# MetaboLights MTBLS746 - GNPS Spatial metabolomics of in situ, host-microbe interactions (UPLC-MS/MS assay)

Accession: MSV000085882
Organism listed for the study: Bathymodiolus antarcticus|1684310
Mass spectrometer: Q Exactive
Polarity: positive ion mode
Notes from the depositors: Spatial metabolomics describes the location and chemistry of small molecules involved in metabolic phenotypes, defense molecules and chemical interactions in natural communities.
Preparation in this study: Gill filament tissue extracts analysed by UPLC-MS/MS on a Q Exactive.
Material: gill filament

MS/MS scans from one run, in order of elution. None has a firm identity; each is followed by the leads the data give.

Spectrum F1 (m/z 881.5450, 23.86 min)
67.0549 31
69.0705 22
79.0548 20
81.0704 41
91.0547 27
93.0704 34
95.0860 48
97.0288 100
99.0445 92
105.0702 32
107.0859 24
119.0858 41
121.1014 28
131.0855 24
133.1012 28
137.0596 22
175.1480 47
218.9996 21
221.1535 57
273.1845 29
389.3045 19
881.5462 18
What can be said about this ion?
By mass alone: 133.1012 C10H13+, 131.0855 C10H11+, 121.1014 C9H13+, 119.0858 C9H11+, 107.0859 C8H11+, 105.0702 C8H9+, 99.0445 C5H7O2+, 97.0288 C5H5O2+, 95.0860 C7H11+, 93.0704 C7H9+, 91.0547 C7H7+, 81.0704 C6H9+, 79.0548 C6H7+, 69.0705 C5H9+, 67.0549 C5H7+. Often a marker: 91.0547 (benzyl or tropylium); isomers are possible. Formula: undetermined. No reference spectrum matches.

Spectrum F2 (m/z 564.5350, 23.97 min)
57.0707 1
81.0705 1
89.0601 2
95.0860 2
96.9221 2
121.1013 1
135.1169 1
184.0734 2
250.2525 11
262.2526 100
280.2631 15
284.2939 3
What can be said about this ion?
Ion formula C36H70NO3+; adduct and structure open.

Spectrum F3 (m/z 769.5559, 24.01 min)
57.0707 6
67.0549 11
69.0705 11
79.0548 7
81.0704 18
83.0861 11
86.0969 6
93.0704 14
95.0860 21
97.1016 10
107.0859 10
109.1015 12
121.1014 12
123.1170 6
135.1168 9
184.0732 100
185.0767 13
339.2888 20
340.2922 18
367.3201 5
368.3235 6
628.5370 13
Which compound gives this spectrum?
Losses from the precursor: C2H8NO4P to 628.5370. By mass alone: 135.1168 C10H15+, 123.1170 C9H15+, 121.1014 C9H13+, 109.1015 C8H13+, 107.0859 C8H11+, 97.1016 C7H13+, 95.0860 C7H11+, 93.0704 C7H9+, 86.0969 C5H12N+, 83.0861 C6H11+, 81.0704 C6H9+, 79.0548 C6H7+, 69.0705 C5H9+, 67.0549 C5H7+, 57.0707 C4H9+. Formula: undetermined. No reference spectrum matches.

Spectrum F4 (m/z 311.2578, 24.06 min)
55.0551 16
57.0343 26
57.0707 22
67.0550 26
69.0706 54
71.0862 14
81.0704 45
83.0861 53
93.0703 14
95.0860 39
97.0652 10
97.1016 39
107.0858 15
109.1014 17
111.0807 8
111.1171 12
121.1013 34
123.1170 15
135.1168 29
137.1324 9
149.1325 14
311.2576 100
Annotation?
Ion C19H35O3+, likely [M+H-H2O]+ of C19H36O4; structure open. Class: Glycerolipids. Estimated probability 0.89.
Peak formulas, by exact mass: 311.2576 C19H35O3+ precursor; 149.1325 C11H17+; 137.1324 C10H17+; 135.1168 C10H15+; 123.1170 C9H15+; 121.1013 C9H13+; 111.1171 C8H15+; 111.0807 C7H11O+; 109.1014 C8H13+; 107.0858 C8H11+; 97.1016 C7H13+; 97.0652 C6H9O+; 95.0860 C7H11+; 93.0703 C7H9+; 83.0861 C6H11+; 81.0704 C6H9+; 71.0862 C5H11+; 69.0706 C5H9+; 67.0550 C5H7+; 57.0707 C4H9+; 57.0343 C3H5O+; 55.0551 C4H7+

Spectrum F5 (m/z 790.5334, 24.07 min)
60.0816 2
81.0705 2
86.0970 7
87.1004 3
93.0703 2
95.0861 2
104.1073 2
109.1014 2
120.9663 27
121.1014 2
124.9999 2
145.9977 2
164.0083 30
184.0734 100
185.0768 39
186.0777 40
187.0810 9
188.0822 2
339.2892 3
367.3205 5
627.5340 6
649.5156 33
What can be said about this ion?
Best ion formula, uncertain: C43H78NNaO8P+. Estimated probability 0.30.
Peak formulas, by exact mass: 627.5340 C39H72NaO4+; 164.0083 C2H8NNaO4P+; 86.0970 C5H12N+

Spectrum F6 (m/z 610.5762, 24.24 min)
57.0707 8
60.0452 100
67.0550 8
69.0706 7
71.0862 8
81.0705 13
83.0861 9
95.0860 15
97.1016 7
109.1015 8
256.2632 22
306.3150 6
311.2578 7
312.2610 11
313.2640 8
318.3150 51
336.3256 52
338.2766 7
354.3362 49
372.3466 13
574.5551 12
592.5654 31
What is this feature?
A weak lead: Cer 38:1;O3, C38H75NO4, [M+H]+.

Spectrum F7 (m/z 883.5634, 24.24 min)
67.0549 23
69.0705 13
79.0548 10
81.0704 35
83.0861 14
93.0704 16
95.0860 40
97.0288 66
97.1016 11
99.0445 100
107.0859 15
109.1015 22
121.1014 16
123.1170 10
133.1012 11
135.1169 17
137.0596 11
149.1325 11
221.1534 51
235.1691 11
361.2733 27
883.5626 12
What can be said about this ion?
By mass alone: 149.1325 C11H17+, 135.1169 C10H15+, 133.1012 C10H13+, 123.1170 C9H15+, 121.1014 C9H13+, 109.1015 C8H13+, 107.0859 C8H11+, 99.0445 C5H7O2+, 97.1016 C7H13+, 97.0288 C5H5O2+, 95.0860 C7H11+, 93.0704 C7H9+, 83.0861 C6H11+, 81.0704 C6H9+, 79.0548 C6H7+, 69.0705 C5H9+, 67.0549 C5H7+. Formula: undetermined. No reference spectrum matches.

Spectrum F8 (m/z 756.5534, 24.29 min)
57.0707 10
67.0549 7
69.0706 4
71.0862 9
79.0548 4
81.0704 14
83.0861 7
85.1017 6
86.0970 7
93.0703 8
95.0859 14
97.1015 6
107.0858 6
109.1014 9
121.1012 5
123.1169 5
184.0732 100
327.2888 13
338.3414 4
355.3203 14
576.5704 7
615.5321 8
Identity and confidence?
Best ion formula, uncertain: C42H79NO8P+. Class: Glycerophospholipids. Estimated probability 0.79.
Peak formulas, by exact mass: 184.0732 C5H15NO4P+; 123.1169 C9H15+; 121.1012 C9H13+; 109.1014 C8H13+; 107.0858 C8H11+; 97.1015 C7H13+; 95.0859 C7H11+; 93.0703 C7H9+; 86.0970 C5H12N+; 85.1017 C6H13+; 83.0861 C6H11+; 81.0704 C6H9+; 71.0862 C5H11+; 69.0706 C5H9+; 67.0549 C5H7+; 57.0707 C4H9+

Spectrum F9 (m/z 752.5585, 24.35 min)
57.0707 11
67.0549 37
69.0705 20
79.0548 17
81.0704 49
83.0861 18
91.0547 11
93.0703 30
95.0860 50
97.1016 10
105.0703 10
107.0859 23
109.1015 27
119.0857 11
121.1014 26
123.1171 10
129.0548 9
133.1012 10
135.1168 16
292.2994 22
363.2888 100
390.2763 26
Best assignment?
Ion formula C43H79NO7P+; adduct and structure open. Class: Glycerophospholipids. Estimated probability 0.99.
Peak formulas, by exact mass: 390.2763 C24H38O4+•; 135.1168 C10H15+; 133.1012 C10H13+; 129.0548 C6H9O3+; 123.1171 C9H15+; 121.1014 C9H13+; 119.0857 C9H11+; 109.1015 C8H13+; 107.0859 C8H11+; 105.0703 C8H9+; 97.1016 C7H13+; 95.0860 C7H11+; 93.0703 C7H9+; 91.0547 C7H7+; 83.0861 C6H11+; 81.0704 C6H9+; 79.0548 C6H7+; 69.0705 C5H9+; 67.0549 C5H7+; 57.0707 C4H9+

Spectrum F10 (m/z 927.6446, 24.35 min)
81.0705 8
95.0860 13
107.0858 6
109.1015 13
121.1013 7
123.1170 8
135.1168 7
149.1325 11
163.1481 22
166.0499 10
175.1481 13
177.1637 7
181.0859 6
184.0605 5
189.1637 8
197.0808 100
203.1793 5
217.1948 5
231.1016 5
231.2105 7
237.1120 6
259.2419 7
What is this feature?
By mass alone: 163.1481 C12H19+, 149.1325 C11H17+, 135.1168 C10H15+, 123.1170 C9H15+, 121.1013 C9H13+, 109.1015 C8H13+, 107.0858 C8H11+, 95.0860 C7H11+, 81.0705 C6H9+. Formula: undetermined. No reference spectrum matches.

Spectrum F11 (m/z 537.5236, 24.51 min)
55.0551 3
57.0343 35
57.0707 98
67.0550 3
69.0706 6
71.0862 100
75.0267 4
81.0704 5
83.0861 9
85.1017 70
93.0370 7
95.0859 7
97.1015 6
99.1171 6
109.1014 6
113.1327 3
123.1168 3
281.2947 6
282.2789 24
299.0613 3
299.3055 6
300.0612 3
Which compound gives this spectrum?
Best ion formula, uncertain: C35H69O3+. Estimated probability 0.60.
Peak formulas, by exact mass: 109.1014 C8H13+; 99.1171 C7H15+; 97.1015 C7H13+; 95.0859 C7H11+; 85.1017 C6H13+; 83.0861 C6H11+; 81.0704 C6H9+; 71.0862 C5H11+; 69.0706 C5H9+; 57.0707 C4H9+; 57.0343 C3H5O+

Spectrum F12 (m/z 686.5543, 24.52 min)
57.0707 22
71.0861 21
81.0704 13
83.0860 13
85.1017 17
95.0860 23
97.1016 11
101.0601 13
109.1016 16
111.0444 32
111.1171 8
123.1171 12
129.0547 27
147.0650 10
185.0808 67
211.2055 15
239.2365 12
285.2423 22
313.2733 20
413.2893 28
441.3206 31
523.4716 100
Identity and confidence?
Ion formula C39H76NO8+; adduct and structure open. Class: Glycerolipids. Estimated probability 0.99.
Peak formulas, by exact mass: 285.2423 C17H33O3+; 211.2055 C14H27O+; 185.0808 C9H13O4+; 147.0650 C6H11O4+; 129.0547 C6H9O3+; 123.1171 C9H15+; 111.1171 C8H15+; 111.0444 C6H7O2+; 109.1016 C8H13+; 101.0601 C5H9O2+; 97.1016 C7H13+; 95.0860 C7H11+; 85.1017 C6H13+; 83.0860 C6H11+; 81.0704 C6H9+; 71.0861 C5H11+; 57.0707 C4H9+

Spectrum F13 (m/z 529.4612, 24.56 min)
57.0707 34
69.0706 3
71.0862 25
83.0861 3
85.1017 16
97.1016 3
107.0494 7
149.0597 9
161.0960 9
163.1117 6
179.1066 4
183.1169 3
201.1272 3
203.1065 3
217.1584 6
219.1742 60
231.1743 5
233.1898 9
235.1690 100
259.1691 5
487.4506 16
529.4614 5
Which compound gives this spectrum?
Best ion formula, uncertain: C35H61O3+. Estimated probability 0.69.
Possible structures (probability): CCCCCCCCCCCCCCCCCCOC(=O)CC(O)c1cc(C(C)(C)C)c(O)c(C(C)(C)C)c1 as [M+H-H2O]+: 0.30; CCCCCCCCCCCCCCCCCCOC(=O)C=Cc1cc(C(C)(C)C)c(O)c(C(C)(C)C)c1 as [M+H]+: 0.12; something else: 0.58
Peak formulas, by exact mass: 529.4614 C35H61O3+ precursor; 487.4506 C33H59O2+ loss of C2H2O; 259.1691 C17H23O2+; 235.1690 C15H23O2+; 233.1898 C16H25O+; 231.1743 C16H23O+; 219.1742 C15H23O+; 217.1584 C15H21O+; 163.1117 C11H15O+; 161.0960 C11H13O+; 149.0597 C9H9O2+; 107.0494 C7H7O+; 85.1017 C6H13+; 71.0862 C5H11+; 57.0707 C4H9+

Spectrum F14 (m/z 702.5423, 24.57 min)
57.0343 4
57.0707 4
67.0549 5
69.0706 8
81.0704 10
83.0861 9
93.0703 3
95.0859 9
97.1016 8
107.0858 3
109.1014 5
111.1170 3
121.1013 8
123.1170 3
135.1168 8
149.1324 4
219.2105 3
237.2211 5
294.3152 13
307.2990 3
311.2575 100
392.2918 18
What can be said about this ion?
Ion formula C39H77NO7P+; adduct and structure open.

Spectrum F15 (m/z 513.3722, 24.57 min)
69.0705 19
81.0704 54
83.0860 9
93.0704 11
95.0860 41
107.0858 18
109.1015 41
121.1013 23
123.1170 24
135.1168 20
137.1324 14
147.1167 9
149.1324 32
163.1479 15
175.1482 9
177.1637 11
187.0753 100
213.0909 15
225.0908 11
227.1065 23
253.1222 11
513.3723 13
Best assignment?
[M+H]+ of C36H48O2; a weak lead is CC(C)=CCCC(C)=CCCC(C)=CCCC(C)=CCCC(C)=CCC1=C(C)C(=O)c2ccccc2C1=O or something close to it. Class: Prenol lipids. Estimated probability 0.52.
Possible structures for C36H48O2 [M+H]+ (probability): CC(C)=CCCC(C)=CCCC(C)=CCCC(C)=CCCC(C)=CCC1=C(C)C(=O)c2ccccc2C1=O: 0.46; something else: 0.54
Peak formulas, by exact mass: 513.3723 C36H49O2+ precursor; 253.1222 C17H17O2+; 227.1065 C15H15O2+; 225.0908 C15H13O2+; 213.0909 C14H13O2+; 187.0753 C12H11O2+; 177.1637 C13H21+; 175.1482 C13H19+; 163.1479 C12H19+; 149.1324 C11H17+; 147.1167 C11H15+; 137.1324 C10H17+; 135.1168 C10H15+; 123.1170 C9H15+; 121.1013 C9H13+; 109.1015 C8H13+; 107.0858 C8H11+; 95.0860 C7H11+; 93.0704 C7H9+; 83.0860 C6H11+; 81.0704 C6H9+; 69.0705 C5H9+
